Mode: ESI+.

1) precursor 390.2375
'120.080': 162 C8H10N+
'132.078': 330 C9H10N+
'136.074': 167 C8H10NO+
'188.141': 999 C13H18N+
'189.145': 161
'197.127': 198 C10H17N2O2+ loss of C11H15NO2
'203.101': 175 C8H15N2O4+ loss of C13H17N
'231.147': 198 C14H19N2O+ loss of C7H13NO3
'273.102': 274
'277.153': 347 C15H21N2O3+ loss of C6H11NO
ID: Tentative composition C21H32N3O4+. A better scan would help confirm this. (p = 0.75). RT = 415 s

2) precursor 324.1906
'116.068': 86 C5H10NO2+
'137.067': 147
'146.059': 107 C9H8NO+ loss of C7H18N2O3
'150.073': 87
'151.122': 137 C9H15N2+ loss of C7H11NO4
'167.115': 81 C9H15N2O+ loss of C7H11NO3
'179.116': 999 C10H15N2O+ loss of C6H11NO3
'180.117': 161
'207.112': 344 C11H15N2O2+ loss of C5H11NO2
'324.189': 397 C16H26N3O4+ (precursor)
ID: Likely formula C16H25N3O4 ([M+H]+, ion C16H26N3O4+). Likely class: Carboxylic acids and derivatives. (p = 0.71). RT = 415 s

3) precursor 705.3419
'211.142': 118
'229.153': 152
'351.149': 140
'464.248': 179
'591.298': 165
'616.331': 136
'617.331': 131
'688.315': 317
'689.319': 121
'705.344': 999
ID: Formula candidates: C42H49N4O4S+ (score 0.11, explains 100%). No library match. RT = 416 s

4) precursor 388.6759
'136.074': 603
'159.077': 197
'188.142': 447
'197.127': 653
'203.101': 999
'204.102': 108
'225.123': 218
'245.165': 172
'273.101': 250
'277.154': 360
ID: No confident formula. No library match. RT = 416 s

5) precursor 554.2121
'120.079': 59 C8H10N+
'133.083': 41
'136.073': 304 C8H10NO+
'227.101': 81 C10H15N2O4+
'244.126': 48 C10H18N3O4+
'245.112': 999 C10H17N2O5+
'246.115': 118
'282.110': 87 C17H16NO3+
'307.070': 47 C17H11N2O4+
'309.201': 44
ID: Tentative composition C28H32N3O9+. A better scan would help confirm this. (p = 0.73). RT = 422 s

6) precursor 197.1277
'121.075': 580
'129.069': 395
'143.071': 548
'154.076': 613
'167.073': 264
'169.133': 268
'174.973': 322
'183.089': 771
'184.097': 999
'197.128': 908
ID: Tentative composition C10H17N2O2+. Some main peaks are unassigned, so the spectrum may be mixed. RT = 425 s

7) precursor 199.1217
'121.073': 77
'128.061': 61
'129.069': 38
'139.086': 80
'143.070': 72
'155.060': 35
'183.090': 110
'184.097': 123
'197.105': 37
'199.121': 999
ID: Ion formula C13H15N2+; adduct and structure open. A better scan would help confirm this. RT = 426 s

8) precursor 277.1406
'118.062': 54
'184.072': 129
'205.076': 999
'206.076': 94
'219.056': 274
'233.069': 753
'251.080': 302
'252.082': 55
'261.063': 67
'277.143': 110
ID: Ion formula C14H22NaO4+; adduct and structure open. This ion alone may not settle the call. Some main peaks are unassigned, so the spectrum may be mixed. RT = 429 s

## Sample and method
Organism or sample type: Staphylococcus aureus
Instrument: maXis
This injection: medium: BHI liquid medium; setting: anaerobic culture; strain: JE2; method: C18 reversed phase, ESI positive, maXis Q-TOF; material: culture supernatant XAD16 extract; treatment: monoculture
Project: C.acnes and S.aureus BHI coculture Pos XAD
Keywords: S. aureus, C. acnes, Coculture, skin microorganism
